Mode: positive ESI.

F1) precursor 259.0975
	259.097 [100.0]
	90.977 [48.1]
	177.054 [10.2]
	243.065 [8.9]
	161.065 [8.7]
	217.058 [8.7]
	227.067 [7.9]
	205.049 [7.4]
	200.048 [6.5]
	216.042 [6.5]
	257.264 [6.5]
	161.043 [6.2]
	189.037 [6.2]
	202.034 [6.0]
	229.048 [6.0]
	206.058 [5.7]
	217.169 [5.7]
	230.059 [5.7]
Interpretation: Composition C15H15O4+; not identified further. This scan alone may not settle the call. RT = 819 s

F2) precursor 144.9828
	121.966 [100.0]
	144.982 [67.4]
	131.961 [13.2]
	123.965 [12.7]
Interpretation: Reads as inorganic or metal-containing ion. Estimated probability 0.80. RT = 839 s

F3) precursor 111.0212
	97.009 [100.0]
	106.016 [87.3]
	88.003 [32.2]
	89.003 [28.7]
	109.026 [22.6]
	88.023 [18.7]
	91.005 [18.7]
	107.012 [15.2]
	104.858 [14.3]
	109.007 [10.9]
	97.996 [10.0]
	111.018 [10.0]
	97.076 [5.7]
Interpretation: Best ion formula, uncertain: C2H8O3P+. This scan alone may not settle the call. Some main peaks are unassigned, so the spectrum may be mixed. RT = 833 s

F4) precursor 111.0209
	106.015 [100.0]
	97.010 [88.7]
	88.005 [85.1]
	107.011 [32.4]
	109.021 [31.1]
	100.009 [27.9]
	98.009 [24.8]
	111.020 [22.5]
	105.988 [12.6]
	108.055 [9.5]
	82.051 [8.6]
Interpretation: Best ion formula, uncertain: C2H8O3P+. This scan alone may not settle the call. Some main peaks are unassigned, so the spectrum may be mixed. RT = 825 s

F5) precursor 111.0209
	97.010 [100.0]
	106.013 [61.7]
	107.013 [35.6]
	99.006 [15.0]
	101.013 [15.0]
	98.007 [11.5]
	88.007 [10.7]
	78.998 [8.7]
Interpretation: Best ion formula, uncertain: C2H8O3P+. This scan alone may not settle the call. RT = 822 s

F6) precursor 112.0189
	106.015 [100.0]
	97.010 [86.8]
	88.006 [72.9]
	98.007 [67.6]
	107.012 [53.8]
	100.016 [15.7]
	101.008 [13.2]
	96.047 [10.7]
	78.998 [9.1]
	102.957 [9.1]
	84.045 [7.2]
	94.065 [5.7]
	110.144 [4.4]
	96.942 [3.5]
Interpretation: No annotation. RT = 827 s

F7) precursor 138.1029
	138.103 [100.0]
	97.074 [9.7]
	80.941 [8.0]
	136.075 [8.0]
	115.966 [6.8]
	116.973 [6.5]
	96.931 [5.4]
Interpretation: Best ion formula, uncertain: C7H12N3+. This scan alone may not settle the call. RT = 807 s

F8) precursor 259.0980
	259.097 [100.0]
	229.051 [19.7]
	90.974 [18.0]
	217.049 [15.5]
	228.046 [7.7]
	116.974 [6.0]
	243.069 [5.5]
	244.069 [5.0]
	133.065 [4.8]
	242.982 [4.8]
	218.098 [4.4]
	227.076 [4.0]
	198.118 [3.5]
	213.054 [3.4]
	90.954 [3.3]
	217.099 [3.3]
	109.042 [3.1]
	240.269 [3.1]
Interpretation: Best ion formula, uncertain: C15H15O4+. This scan alone may not settle the call. RT = 816 s

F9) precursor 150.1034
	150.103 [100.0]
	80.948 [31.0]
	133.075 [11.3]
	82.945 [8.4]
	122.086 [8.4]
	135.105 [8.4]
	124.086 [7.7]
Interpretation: Best ion formula, uncertain: C8H12N3+. This scan alone may not settle the call. RT = 832 s

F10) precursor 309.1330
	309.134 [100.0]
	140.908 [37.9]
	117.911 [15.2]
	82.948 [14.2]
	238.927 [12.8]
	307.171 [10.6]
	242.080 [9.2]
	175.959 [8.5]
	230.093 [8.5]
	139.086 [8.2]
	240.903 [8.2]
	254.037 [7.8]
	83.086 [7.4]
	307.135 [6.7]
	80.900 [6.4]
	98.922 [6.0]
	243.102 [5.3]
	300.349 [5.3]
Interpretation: Small ions: 83.086 C6H11+. RT = 831 s

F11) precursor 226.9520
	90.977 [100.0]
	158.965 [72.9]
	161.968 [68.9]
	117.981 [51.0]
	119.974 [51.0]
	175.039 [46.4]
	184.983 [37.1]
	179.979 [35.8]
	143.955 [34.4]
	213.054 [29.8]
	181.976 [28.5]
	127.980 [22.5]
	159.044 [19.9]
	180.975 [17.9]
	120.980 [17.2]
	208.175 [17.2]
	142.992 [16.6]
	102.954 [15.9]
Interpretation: Reads as inorganic or metal-containing ion. This scan alone may not settle the call. Estimated probability 0.78. RT = 818 s

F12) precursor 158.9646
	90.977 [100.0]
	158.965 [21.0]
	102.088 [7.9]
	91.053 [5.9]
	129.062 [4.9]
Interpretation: Probably not a sample metabolite as such: salt cluster ion, C2H2O4Na3+. This scan alone may not settle the call. Estimated probability 0.94. RT = 837 s

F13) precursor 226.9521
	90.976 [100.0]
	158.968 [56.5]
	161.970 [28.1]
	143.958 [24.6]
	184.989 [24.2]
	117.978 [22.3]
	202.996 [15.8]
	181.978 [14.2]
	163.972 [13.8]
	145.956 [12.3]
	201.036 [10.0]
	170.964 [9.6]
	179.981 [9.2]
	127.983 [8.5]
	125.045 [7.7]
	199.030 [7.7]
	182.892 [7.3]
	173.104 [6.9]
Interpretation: Reads as inorganic or metal-containing ion. This scan alone may not settle the call. Estimated probability 0.78. RT = 820 s

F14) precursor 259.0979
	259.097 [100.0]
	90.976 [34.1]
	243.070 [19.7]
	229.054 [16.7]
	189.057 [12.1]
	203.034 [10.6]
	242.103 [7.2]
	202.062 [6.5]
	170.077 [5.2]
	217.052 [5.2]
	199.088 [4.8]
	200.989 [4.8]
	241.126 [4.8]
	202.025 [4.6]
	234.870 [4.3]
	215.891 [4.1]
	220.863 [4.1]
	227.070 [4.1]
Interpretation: Best ion formula, uncertain: C15H15O4+. This scan alone may not settle the call. RT = 818 s

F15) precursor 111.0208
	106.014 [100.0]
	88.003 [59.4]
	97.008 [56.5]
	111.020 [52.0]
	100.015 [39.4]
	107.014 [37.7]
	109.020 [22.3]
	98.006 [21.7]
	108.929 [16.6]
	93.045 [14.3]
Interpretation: Best ion formula, uncertain: C2H8O3P+. This scan alone may not settle the call. RT = 827 s

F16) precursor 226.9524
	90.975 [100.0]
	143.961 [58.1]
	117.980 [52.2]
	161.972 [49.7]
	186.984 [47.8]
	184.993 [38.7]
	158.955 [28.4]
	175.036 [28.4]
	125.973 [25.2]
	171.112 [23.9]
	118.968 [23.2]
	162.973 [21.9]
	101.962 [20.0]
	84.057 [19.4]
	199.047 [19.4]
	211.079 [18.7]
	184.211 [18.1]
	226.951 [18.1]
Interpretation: Reads as inorganic or metal-containing ion. This scan alone may not settle the call. Estimated probability 0.77. RT = 817 s

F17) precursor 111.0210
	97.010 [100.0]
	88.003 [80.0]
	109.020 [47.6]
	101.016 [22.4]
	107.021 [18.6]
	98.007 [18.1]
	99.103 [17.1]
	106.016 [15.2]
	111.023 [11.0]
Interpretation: Best ion formula, uncertain: C2H8O3P+. This scan alone may not settle the call. Some main peaks are unassigned, so the spectrum may be mixed. RT = 824 s

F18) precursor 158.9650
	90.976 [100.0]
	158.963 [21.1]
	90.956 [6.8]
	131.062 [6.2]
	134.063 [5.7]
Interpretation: Probably not a sample metabolite as such: salt cluster ion, C2H2O4Na3+. This scan alone may not settle the call. Estimated probability 0.95. RT = 835 s

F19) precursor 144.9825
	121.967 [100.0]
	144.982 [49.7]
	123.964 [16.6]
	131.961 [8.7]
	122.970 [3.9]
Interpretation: Reads as inorganic or metal-containing ion. Estimated probability 0.80. RT = 805 s

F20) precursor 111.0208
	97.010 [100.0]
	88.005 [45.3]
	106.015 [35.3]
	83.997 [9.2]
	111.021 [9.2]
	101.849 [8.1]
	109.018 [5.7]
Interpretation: Best ion formula, uncertain: C2H8O3P+. This scan alone may not settle the call. RT = 838 s

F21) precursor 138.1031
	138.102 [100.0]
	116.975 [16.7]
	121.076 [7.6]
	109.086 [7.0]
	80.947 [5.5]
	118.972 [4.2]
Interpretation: Best ion formula, uncertain: C7H12N3+. This scan alone may not settle the call. RT = 817 s

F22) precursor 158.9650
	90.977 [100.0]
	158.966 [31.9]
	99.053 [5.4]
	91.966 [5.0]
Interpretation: Probably not a sample metabolite as such: salt cluster ion, C2H2O4Na3+. This scan alone may not settle the call. Estimated probability 0.91. RT = 839 s

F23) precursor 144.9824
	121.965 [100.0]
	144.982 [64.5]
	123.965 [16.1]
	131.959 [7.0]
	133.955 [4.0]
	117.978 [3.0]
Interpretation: Reads as inorganic or metal-containing ion. Estimated probability 0.80. RT = 838 s

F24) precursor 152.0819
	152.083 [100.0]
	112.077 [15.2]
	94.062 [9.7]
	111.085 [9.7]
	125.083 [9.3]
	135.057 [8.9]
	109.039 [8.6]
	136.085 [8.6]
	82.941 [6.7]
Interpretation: Best ion formula, uncertain: C7H10N3O+. RT = 830 s

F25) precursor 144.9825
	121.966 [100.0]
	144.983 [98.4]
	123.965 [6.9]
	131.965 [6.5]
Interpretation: Reads as inorganic or metal-containing ion. Estimated probability 0.80. RT = 837 s

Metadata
Organism: Citrus sinensis
Instrument: maXis 4G
Preparation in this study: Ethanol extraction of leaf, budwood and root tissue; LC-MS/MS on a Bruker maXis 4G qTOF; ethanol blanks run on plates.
Strain: Hamlin scion
Disease rating: 1
Material: Budwood
Extract: ethanol
Setting: orchard grove
Genotype: rootstock Swingle
Project: UCR citrus survivor study orchard samples 2016 2017
Keywords: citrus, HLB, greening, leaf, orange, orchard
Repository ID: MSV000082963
